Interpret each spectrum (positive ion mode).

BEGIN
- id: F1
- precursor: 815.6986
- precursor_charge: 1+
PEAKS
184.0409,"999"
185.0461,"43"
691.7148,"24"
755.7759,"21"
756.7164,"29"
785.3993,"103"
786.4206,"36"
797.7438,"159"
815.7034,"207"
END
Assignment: Composition C47H96N2O6P+; not identified further. This scan alone may not settle the call. RT 1426 s.

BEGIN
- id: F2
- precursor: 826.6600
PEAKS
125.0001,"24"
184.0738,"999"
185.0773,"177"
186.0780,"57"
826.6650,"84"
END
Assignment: Likely the lipid PC O-40:4 (C48H90NO7P, [M+H]+). What was isolated is the M+2 isotope of that ion. Estimated probability 0.85. RT 1376 s.

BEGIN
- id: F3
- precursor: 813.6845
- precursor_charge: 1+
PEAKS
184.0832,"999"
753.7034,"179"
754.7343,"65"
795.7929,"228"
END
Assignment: Tentative composition C47H94N2O6P+. RT 1412 s.

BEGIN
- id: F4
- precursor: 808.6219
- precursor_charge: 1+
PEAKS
361.2615,"168" [C22H35NO3+•]
448.3182,"999" [C23H47NO5P+]
667.6372,"27"
790.6168,"146"
END
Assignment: Composition C47H87NO7P+; not identified further. Class: Glycerophospholipids. This scan alone may not settle the call. Estimated probability 0.97. RT 1444 s.

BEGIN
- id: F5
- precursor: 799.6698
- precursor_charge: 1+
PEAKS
184.0766,"999" [C12H10NO+]
739.6260,"155"
740.6201,"51"
781.7265,"189"
END
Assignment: Ion C46H92N2O6P+, likely [M+H]+ of C46H91N2O6P; structure open. This scan alone may not settle the call. Estimated probability 0.75. RT 1382 s.

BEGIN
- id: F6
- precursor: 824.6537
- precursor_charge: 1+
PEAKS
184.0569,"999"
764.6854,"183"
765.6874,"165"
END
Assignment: Tentative composition C48H91NO7P+. This scan alone may not settle the call. RT 1382 s.

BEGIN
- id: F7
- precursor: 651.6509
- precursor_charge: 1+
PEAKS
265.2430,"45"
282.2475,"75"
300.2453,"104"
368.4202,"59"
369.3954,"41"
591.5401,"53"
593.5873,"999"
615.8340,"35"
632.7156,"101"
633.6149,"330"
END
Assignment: Likely inorganic or metal-containing ion. This scan alone may not settle the call. Estimated probability 0.78. RT 1437 s.

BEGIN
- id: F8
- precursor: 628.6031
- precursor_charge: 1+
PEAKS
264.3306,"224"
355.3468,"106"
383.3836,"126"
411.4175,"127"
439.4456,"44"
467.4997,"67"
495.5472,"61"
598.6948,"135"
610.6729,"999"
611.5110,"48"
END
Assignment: Composition C42H78NO2+; not identified further. This scan alone may not settle the call. Much of the strong signal is not assigned to this ion. RT 1419 s.

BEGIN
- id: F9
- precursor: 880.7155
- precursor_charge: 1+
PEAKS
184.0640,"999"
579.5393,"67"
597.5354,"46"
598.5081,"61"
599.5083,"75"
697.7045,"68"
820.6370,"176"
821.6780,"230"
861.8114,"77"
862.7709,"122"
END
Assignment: Tentative composition C52H99NO7P+. This scan alone may not settle the call. RT 1458 s.

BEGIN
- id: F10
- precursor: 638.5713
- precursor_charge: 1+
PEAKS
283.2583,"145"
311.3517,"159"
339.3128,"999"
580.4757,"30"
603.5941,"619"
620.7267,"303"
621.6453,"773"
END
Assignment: Tentative composition C39H76NO5+. This scan alone may not settle the call. Much of the strong signal is not assigned to this ion. RT 1403 s.

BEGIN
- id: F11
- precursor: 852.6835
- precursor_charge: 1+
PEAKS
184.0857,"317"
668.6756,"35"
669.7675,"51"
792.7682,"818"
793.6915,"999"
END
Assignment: Tentative composition C50H95NO7P+. This scan alone may not settle the call. RT 1401 s.

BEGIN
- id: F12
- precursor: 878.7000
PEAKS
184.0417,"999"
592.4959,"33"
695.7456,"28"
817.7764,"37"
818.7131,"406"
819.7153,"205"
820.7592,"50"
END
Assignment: Tentative composition C52H97NO7P+. This scan alone may not settle the call. RT 1439 s.

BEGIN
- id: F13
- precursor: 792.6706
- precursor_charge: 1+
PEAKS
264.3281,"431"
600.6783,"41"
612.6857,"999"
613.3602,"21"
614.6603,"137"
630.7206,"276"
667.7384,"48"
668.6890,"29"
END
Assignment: Composition C48H90NO7+; not identified further. This scan alone may not settle the call. Much of the strong signal is not assigned to this ion. RT 1407 s.

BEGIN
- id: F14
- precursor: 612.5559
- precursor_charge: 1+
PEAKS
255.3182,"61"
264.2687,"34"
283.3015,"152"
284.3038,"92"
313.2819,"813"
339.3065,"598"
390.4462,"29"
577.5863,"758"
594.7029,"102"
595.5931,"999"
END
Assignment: Tentative composition C37H74NO5+. This scan alone may not settle the call. Much of the strong signal is not assigned to this ion. RT 1398 s.

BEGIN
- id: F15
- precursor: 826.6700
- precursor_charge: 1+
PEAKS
184.0285,"999" [C8H9O3P+•]
185.0323,"43"
766.6216,"68"
767.6303,"88" [C46H88O6P+ loss of C2H5NO]
796.5244,"87"
797.3716,"72"
END
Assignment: Tentative composition C48H93NO7P+. This scan alone may not settle the call. Estimated probability 0.79. RT 1385 s.

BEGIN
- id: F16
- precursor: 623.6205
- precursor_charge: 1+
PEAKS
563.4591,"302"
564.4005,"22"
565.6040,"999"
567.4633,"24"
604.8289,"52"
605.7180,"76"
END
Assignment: Likely inorganic or metal-containing ion. This scan alone may not settle the call. Estimated probability 0.78. RT 1371 s.

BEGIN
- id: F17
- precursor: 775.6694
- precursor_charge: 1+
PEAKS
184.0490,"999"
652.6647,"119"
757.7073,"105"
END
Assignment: Tentative composition C44H92N2O6P+. This scan alone may not settle the call. Estimated probability 0.70. RT 1385 s.

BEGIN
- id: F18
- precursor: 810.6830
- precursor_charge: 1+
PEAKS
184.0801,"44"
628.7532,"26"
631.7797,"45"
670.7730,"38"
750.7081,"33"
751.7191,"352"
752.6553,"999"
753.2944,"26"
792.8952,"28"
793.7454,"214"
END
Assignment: Tentative composition C48H92NO8+. This scan alone may not settle the call. Estimated probability 0.78. RT 1411 s.

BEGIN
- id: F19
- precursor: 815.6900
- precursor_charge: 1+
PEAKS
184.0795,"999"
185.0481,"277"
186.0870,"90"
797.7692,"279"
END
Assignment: Tentative composition C47H94N2O6P+. What was isolated is the M+2 isotope of that ion. RT 1395 s.

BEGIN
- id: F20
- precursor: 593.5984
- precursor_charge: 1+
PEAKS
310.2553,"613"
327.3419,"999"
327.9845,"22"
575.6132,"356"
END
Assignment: Tentative composition C38H77N2O2+. Much of the strong signal is not assigned to this ion. RT 1433 s.

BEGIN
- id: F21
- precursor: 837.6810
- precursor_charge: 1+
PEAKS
146.9822,"112" [C2H5NaO4P+]
614.6254,"26"
632.6362,"25"
654.6179,"999"
655.6221,"105"
778.6099,"438" [C44H86NNaO6P+ loss of C3H9N]
779.6157,"52"
837.6839,"37" [C47H95N2NaO6P+ precursor]
END
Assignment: Likely the lipid SM 42:1;O2 (C47H95N2O6P, [M+Na]+). Estimated probability 0.82. RT 1452 s.

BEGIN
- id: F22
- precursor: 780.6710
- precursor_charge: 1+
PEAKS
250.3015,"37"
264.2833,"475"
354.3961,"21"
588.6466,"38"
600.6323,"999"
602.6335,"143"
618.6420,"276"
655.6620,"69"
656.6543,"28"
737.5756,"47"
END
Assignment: Composition C47H90NO7+; not identified further. This scan alone may not settle the call. RT 1440 s.

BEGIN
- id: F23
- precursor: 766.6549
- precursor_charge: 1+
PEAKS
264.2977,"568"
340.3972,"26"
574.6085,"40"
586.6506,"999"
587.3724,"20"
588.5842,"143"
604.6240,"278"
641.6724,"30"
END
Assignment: Composition C46H88NO7+; not identified further. This scan alone may not settle the call. RT 1410 s.

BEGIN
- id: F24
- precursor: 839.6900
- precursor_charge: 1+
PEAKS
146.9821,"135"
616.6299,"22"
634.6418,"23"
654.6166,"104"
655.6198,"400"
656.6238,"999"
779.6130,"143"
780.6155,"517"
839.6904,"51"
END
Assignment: Tentatively the lipid SM 42:1;O2 (C47H95N2O6P, [M+Na]+). What was isolated is the M+2 isotope of that ion. Estimated probability 0.56. RT 1456 s.

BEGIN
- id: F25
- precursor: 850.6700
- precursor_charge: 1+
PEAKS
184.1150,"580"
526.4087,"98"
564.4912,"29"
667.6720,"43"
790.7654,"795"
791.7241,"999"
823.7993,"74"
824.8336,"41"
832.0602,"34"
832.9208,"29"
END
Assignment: Tentative composition C50H93NO7P+. This scan alone may not settle the call. Much of the strong signal is not assigned to this ion. RT 1428 s.

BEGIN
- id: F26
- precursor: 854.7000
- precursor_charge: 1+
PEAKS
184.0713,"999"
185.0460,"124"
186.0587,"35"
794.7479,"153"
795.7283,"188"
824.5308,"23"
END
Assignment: Tentative composition C50H97NO7P+. This scan alone may not settle the call. RT 1437 s.

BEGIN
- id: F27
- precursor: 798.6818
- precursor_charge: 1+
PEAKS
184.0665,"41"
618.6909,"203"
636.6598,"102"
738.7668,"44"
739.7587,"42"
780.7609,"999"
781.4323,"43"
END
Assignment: Composition C47H92NO8+; not identified further. This scan alone may not settle the call. Much of the strong signal is not assigned to this ion. RT 1440 s.

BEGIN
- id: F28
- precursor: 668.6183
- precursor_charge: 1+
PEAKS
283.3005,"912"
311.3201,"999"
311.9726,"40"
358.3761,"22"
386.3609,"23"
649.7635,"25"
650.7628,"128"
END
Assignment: Composition C41H82NO5+; not identified further. This scan alone may not settle the call. RT 1429 s.

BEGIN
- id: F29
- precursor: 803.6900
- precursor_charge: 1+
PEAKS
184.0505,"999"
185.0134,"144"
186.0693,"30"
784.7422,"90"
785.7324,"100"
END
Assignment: Tentative composition C46H94N2O6P+. What was isolated is the M+2 isotope of that ion. Estimated probability 0.51. RT 1434 s.

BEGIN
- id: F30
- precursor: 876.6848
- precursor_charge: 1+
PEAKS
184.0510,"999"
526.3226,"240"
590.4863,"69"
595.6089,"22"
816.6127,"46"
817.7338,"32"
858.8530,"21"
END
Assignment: Tentative composition C52H95NO7P+. This scan alone may not settle the call. RT 1424 s.

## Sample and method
Species: Homo sapiens
MS platform: LTQ Velos ETD
Run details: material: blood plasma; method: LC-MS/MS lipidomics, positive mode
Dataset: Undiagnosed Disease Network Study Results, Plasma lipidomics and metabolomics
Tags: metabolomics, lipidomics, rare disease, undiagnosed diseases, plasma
